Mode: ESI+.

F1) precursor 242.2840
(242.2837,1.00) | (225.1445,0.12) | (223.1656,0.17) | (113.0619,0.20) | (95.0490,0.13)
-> Ion formula C16H36N+; adduct and structure open. RT = 9.8 min

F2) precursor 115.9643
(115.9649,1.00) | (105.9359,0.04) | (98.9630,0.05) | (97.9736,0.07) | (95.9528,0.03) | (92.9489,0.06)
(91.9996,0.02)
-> Reads as inorganic or metal-containing ion. RT = 10.0 min

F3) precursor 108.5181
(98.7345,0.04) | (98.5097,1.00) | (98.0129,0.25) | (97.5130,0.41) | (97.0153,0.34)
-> Reads as inorganic or metal-containing ion. A better scan would help confirm this. RT = 10.0 min

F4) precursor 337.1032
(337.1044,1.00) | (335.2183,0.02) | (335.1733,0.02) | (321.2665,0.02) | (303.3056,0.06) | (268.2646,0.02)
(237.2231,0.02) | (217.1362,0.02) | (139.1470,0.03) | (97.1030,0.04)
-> Best ion formula, uncertain: C18H18NaO5+. A better scan would help confirm this. RT = 8.6 min

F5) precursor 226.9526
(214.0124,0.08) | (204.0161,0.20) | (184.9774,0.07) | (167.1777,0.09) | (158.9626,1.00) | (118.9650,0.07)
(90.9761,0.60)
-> Likely salt cluster ion: C3HO4F3Na3+. A better scan would help confirm this. RT = 9.9 min

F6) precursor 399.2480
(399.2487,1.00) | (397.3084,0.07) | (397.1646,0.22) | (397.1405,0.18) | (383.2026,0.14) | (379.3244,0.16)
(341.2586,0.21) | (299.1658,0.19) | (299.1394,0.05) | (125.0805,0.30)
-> Ion formula C18H40O7P+; adduct and structure open. A better scan would help confirm this. RT = 9.6 min

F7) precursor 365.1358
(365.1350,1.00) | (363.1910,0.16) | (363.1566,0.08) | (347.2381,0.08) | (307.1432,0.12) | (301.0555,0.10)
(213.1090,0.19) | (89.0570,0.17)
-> Best ion formula, uncertain: C20H22NaO5+. A better scan would help confirm this. RT = 8.9 min

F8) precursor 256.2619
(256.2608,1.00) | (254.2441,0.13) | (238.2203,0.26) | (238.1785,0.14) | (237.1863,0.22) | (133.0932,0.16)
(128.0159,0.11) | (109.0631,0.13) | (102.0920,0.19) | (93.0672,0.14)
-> Best ion formula, uncertain: C16H34NO+. A better scan would help confirm this. RT = 9.6 min

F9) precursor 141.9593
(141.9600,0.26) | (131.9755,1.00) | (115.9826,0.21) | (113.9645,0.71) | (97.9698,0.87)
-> Reads as inorganic or metal-containing ion. RT = 10.0 min

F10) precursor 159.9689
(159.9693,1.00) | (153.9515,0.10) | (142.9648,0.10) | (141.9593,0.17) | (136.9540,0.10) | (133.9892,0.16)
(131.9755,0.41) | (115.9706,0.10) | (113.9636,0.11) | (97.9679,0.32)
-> Reads as inorganic or metal-containing ion. RT = 10.0 min

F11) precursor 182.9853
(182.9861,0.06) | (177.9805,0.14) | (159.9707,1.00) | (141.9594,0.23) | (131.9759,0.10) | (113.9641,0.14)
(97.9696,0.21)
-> Reads as inorganic or metal-containing ion. RT = 10.0 min

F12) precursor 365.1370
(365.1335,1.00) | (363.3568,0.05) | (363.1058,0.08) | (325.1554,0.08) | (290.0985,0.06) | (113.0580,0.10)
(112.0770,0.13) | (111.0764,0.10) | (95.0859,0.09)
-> Best ion formula, uncertain: C20H22NaO5+. Another ion of the same compound would help confirm this. RT = 9.4 min

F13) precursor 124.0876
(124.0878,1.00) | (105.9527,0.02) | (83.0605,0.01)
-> Best ion formula, uncertain: C6H10N3+. A better scan would help confirm this. RT = 8.5 min

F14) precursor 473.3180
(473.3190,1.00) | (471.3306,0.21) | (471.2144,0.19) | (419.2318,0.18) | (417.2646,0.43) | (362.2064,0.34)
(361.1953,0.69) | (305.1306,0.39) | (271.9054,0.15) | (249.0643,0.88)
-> Ion formula C29H46O3P+; adduct and structure open. A better scan would help confirm this. Much of the strong signal is not assigned to this ion. RT = 8.5 min

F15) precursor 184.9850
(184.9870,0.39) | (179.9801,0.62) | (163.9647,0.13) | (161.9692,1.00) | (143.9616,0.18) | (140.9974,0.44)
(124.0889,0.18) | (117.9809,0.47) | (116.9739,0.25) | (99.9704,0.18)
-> Reads as inorganic or metal-containing ion. RT = 10.0 min

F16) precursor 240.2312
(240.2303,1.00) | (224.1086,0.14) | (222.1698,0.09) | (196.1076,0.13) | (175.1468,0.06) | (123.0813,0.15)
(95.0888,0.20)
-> Best ion formula, uncertain: C15H30NO+. A better scan would help confirm this. RT = 9.3 min

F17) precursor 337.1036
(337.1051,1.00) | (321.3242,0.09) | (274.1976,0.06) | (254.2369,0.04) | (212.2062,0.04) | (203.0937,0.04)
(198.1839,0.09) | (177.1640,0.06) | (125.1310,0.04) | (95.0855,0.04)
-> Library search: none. No confident formula. Fragments with one fitting formula: 125.1310 C9H17+, 95.0855 C7H11+. RT = 9.1 min

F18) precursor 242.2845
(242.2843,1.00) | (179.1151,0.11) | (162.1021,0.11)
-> Ion formula C16H36N+; adduct and structure open. A better scan would help confirm this. RT = 8.9 min

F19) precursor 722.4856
(664.4598,0.45) | (663.4551,1.00) [C42H64O4P+ (C2H5NO lost)] | (608.3950,0.29) | (607.3859,0.51) [C38H56O4P+ (C6H13NO lost)] | (552.3289,0.24) | (551.3245,0.47) [C34H48O4P+ (C10H21NO lost)]
(495.2655,0.62) [C30H40O4P+] | (439.1982,0.70) | (383.1409,0.30) | (175.1315,0.25)
-> Best ion formula, uncertain: C44H69NO5P+. RT = 9.3 min

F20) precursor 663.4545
(663.4518,1.00) [precursor] | (607.3942,0.27) [C38H56O4P+ (C4H8 lost)] | (552.3223,0.22) | (551.3281,0.47) [C34H48O4P+ (C8H16 lost)] | (496.2857,0.15) | (495.2689,0.92) [C30H40O4P+ (C12H24 lost)]
(440.2100,0.15) | (439.2061,0.68) [C26H32O4P+] | (383.1457,0.28) | (327.0759,0.53) [C18H16O4P+]
-> Tentatively Tris(2,4-di-tert-butylphenyl)phosphate, CC(C)(C)c1ccc(OP(=O)(Oc2ccc(C(C)(C)C)cc2C(C)(C)C)Oc2ccc(C(C)(C)C)cc2C(C)(C)C)c(C(C)(C)C)c1 (C42H63O4P, [M+H]+). Likely class: Organic phosphoric acids and derivatives. RT = 9.2 min.
Chance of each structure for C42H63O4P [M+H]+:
  Tris(2,4-di-tert-butylphenyl)phosphate, CC(C)(C)c1ccc(OP(=O)(Oc2ccc(C(C)(C)C)cc2C(C)(C)C)Oc2ccc(C(C)(C)C)cc2C(C)(C)C)c(C(C)(C)C)c1 (62%)
  other (38%)

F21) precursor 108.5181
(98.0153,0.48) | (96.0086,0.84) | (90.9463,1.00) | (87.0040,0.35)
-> Reads as inorganic or metal-containing ion. A better scan would help confirm this. RT = 10.0 min

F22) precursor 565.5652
(565.5662,1.00) [precursor] | (327.3312,0.31) | (311.3090,0.27) | (310.3103,0.80) [C20H40NO+] | (309.3244,0.16) [C20H41N2+] | (301.2639,0.10)
(300.3065,0.15) | (283.2843,0.18) | (282.2786,0.99) [C18H36NO+] | (281.2925,0.24) [C18H37N2+]
-> [M+H]+ of C36H72N2O2; probably N-[2-(hexadecanoylamino)ethyl]octadecanamide, CCCCCCCCCCCCCCCCCC(=O)NCCNC(=O)CCCCCCCCCCCCCCC or a near isomer. Likely class: Fatty Acyls. RT = 8.8 min.
Chance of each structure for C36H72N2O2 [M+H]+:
  N-[2-(hexadecanoylamino)ethyl]octadecanamide, CCCCCCCCCCCCCCCCCC(=O)NCCNC(=O)CCCCCCCCCCCCCCC (74%)
  other (26%)

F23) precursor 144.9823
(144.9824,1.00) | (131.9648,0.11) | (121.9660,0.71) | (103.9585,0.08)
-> Best ion formula, uncertain: C5H2N2NaS+. A better scan would help confirm this. RT = 9.2 min

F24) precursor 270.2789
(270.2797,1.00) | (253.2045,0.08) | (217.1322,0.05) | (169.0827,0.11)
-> Best ion formula, uncertain: C17H36NO+. RT = 8.9 min

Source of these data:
Mass spectrometer: maXis
Run type: blank
Study: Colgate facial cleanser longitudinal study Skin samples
